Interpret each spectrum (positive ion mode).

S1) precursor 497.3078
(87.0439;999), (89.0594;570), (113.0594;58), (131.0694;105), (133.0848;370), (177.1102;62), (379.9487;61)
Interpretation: Low-mass fragments fit 131.0694 C6H11O3+, 113.0594 C6H9O2+, 89.0594 C4H9O2+, 87.0439 C4H7O2+. Often a marker: 89.0594 (polyethylene glycol unit); isomers are possible. Tentative formulas, best first: C27H45O8+ (93% of fragment height). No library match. RT = 9.9 min

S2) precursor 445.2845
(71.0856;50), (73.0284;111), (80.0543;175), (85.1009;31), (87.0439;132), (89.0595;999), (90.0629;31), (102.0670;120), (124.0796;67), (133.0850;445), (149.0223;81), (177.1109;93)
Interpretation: Low-mass fragments fit 133.0850 C6H13O3+, 89.0595 C4H9O2+, 87.0439 C4H7O2+, 73.0284 C3H5O2+, 71.0856 C5H11+. Often a marker: 133.0850 (polyethylene glycol unit), 89.0595 (polyethylene glycol unit); isomers are possible. No confident formula. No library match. RT = 10.0 min

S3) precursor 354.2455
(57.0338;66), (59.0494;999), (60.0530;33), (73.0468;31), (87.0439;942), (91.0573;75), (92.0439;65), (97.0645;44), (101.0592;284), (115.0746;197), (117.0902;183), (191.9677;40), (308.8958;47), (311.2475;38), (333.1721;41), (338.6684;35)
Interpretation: Ion formula probably C16H36NO7+. RT = 10.0 min.
Assigned peaks: 57.0338 C3H5O+ | 59.0494 C3H7O+ | 87.0439 C4H7O2+ | 97.0645 C6H9O+ | 101.0592 C5H9O2+ | 115.0746 C6H11O2+ | 117.0902 C6H13O2+

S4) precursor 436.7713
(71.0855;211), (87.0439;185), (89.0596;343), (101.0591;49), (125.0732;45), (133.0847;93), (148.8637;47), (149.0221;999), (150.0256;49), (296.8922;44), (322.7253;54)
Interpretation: Low-mass fragments fit 89.0596 C4H9O2+, 87.0439 C4H7O2+, 71.0855 C5H11+. Often a marker: 89.0596 (polyethylene glycol unit); isomers are possible. No confident formula. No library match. RT = 10.0 min

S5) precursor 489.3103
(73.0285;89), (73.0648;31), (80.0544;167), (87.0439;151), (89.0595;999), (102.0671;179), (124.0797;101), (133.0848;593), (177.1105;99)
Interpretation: Low-mass fragments fit 133.0848 C6H13O3+, 89.0595 C4H9O2+, 87.0439 C4H7O2+, 73.0285 C3H5O2+. Often a marker: 133.0848 (polyethylene glycol unit), 89.0595 (polyethylene glycol unit); isomers are possible. No confident formula. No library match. RT = 10.1 min

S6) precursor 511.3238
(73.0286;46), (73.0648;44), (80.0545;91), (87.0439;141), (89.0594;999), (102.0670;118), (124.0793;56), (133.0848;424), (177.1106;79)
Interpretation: Low-mass fragments fit 133.0848 C6H13O3+, 89.0594 C4H9O2+, 87.0439 C4H7O2+. Often a marker: 133.0848 (polyethylene glycol unit), 89.0594 (polyethylene glycol unit); isomers are possible. Tentative formulas, best first: C28H47O8+ (65% of fragment height). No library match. RT = 10.1 min

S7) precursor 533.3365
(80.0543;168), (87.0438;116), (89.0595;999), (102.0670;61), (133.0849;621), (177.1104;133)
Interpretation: Low-mass fragments fit 133.0849 C6H13O3+, 89.0595 C4H9O2+, 87.0438 C4H7O2+. Often a marker: 133.0849 (polyethylene glycol unit), 89.0595 (polyethylene glycol unit); isomers are possible. No confident formula. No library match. RT = 10.1 min

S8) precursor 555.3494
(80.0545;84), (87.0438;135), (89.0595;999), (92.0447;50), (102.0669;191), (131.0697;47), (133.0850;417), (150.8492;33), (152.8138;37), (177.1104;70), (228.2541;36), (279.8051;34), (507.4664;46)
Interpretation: Low-mass fragments fit 133.0850 C6H13O3+, 89.0595 C4H9O2+, 87.0438 C4H7O2+. Often a marker: 133.0850 (polyethylene glycol unit), 89.0595 (polyethylene glycol unit); isomers are possible. Tentative formulas, best first: C30H51O9+ (67% of fragment height). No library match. RT = 10.2 min

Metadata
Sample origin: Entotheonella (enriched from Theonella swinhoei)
MS platform: Q Exactive
Study design: Extracts of the marine sponge Theonella swinhoei (yellow chemotype) were compared with extracts of Entotheonella-enriched cell fractions obtained by differential centrifugation. The aim was to show which sponge natural products are associated with the Entotheonella symbiont.
Title: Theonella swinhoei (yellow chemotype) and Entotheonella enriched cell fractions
